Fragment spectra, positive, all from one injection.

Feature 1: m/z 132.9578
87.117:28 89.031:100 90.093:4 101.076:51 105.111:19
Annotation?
Likely inorganic or metal-containing ion. A better scan would help confirm this. Retention time: 8.4 min.

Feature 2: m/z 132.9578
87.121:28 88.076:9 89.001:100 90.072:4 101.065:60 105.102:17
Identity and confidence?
Likely inorganic or metal-containing ion. A better scan would help confirm this. Retention time: 8.4 min.

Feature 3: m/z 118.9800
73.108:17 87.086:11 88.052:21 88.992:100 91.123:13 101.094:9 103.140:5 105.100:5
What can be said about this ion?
Likely inorganic or metal-containing ion. A better scan would help confirm this. Retention time: 8.4 min.

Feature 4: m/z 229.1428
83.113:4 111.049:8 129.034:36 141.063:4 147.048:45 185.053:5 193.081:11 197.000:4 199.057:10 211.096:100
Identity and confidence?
Ion formula probably C12H21O4+. A better scan would help confirm this. Much of the strong signal is not assigned to this ion. Retention time: 8.5 min.

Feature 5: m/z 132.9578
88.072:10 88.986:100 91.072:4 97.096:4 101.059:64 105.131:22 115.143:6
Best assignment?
Likely inorganic or metal-containing ion. A better scan would help confirm this. Retention time: 8.5 min.

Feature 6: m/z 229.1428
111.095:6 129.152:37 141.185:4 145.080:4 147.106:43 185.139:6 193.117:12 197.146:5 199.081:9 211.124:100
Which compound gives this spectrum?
Ion formula probably C12H21O4+. A better scan would help confirm this. Much of the strong signal is not assigned to this ion. Retention time: 8.4 min.

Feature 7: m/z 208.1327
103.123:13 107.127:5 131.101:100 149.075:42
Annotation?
Ion formula probably C12H18NO2+. A better scan would help confirm this. Much of the strong signal is not assigned to this ion. Retention time: 8.4 min.

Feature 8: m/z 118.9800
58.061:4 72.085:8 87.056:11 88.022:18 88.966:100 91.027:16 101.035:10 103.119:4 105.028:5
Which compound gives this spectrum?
Likely inorganic or metal-containing ion. A better scan would help confirm this. Retention time: 8.5 min.

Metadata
Organism: Homo sapiens
MS platform: LTQ Orbitrap Velos (Thermo Scientific)
Run details: material: maternal plasma
Project: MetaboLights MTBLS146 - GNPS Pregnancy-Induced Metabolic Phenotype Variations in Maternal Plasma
